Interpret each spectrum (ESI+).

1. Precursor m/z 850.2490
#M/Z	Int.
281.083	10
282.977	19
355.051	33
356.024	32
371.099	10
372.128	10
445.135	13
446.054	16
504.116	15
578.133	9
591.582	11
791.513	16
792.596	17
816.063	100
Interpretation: Reads as siloxane background ion. A better scan would help confirm this. Eluted at 15.6 min.

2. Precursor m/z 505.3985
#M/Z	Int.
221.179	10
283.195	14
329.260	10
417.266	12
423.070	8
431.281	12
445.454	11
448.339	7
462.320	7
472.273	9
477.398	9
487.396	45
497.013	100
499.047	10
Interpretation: Tentative composition C30H53N2O4+. A better scan would help confirm this. Much of the strong signal is not assigned to this ion. Eluted at 15.6 min.

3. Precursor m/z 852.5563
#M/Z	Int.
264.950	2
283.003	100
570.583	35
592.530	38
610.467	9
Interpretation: Tentative composition C48H79NNaO10+. Another ion of the same compound would help confirm this. Eluted at 15.8 min.
Assigned peaks: m/z 592.530 C37H70NO4+

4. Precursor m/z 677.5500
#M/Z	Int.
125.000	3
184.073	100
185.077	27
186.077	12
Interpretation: Reads as inorganic or metal-containing ion. A better scan would help confirm this. Eluted at 15.8 min.

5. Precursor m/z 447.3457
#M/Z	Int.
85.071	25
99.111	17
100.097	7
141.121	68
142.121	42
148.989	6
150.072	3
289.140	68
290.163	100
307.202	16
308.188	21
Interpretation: Tentative composition C28H47O4+. A better scan would help confirm this. Much of the strong signal is not assigned to this ion. Eluted at 15.8 min.

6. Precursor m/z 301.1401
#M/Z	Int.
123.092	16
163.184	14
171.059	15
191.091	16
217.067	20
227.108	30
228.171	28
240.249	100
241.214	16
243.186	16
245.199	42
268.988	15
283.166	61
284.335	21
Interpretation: Tentative composition C16H22NaO4+. A better scan would help confirm this. Eluted at 15.9 min.

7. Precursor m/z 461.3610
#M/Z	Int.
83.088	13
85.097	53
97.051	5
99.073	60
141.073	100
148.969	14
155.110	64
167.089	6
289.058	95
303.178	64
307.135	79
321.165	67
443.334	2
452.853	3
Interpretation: Tentative composition C29H49O4+. A better scan would help confirm this. Much of the strong signal is not assigned to this ion. Eluted at 15.9 min.

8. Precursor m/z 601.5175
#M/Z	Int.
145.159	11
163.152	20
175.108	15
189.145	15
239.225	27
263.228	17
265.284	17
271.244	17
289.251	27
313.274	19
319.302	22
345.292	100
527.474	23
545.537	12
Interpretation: Tentative composition C39H69O4+. Eluted at 15.9 min.

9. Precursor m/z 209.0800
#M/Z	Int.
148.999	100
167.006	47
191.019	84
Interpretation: Tentative composition C11H13O4+. A better scan would help confirm this. Much of the strong signal is not assigned to this ion. Eluted at 15.9 min.

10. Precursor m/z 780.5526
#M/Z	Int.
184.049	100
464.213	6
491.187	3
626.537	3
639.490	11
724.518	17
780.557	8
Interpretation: Tentatively the lipid PC 36:5 (C44H79NO8P, [M]+). Eluted at 16.1 min.
Assigned peaks: m/z 639.490 C41H68O3P+; m/z 780.557 precursor

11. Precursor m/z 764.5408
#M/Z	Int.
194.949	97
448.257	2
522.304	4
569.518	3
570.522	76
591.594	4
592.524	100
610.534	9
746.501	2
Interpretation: Tentative composition C40H79NO10P+. A better scan would help confirm this. Eluted at 16.1 min.

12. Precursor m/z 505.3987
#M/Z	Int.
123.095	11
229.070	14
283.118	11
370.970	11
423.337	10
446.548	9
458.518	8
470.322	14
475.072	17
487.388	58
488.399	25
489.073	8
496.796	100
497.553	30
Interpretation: Tentative composition C30H53N2O4+. Eluted at 16.2 min.

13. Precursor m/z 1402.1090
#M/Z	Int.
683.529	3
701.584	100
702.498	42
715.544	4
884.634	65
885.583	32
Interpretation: Ion formula C78H155N4O12P2+; adduct and structure open. Another ion of the same compound would help confirm this. Much of the strong signal is not assigned to this ion. Eluted at 16.2 min.

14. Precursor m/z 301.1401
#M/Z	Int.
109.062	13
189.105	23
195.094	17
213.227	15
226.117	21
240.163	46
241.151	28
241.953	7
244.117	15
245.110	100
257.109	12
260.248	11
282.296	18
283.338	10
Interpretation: Ion formula C16H22NaO4+; adduct and structure open. Another ion of the same compound would help confirm this. Eluted at 16.3 min.

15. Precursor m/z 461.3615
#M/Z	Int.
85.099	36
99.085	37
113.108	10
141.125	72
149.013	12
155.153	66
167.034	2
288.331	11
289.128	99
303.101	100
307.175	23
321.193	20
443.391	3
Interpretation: Tentative composition C29H49O4+. A better scan would help confirm this. Much of the strong signal is not assigned to this ion. Eluted at 16.7 min.

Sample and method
Source: Homo sapiens
MS platform: LTQ Velos ETD
Study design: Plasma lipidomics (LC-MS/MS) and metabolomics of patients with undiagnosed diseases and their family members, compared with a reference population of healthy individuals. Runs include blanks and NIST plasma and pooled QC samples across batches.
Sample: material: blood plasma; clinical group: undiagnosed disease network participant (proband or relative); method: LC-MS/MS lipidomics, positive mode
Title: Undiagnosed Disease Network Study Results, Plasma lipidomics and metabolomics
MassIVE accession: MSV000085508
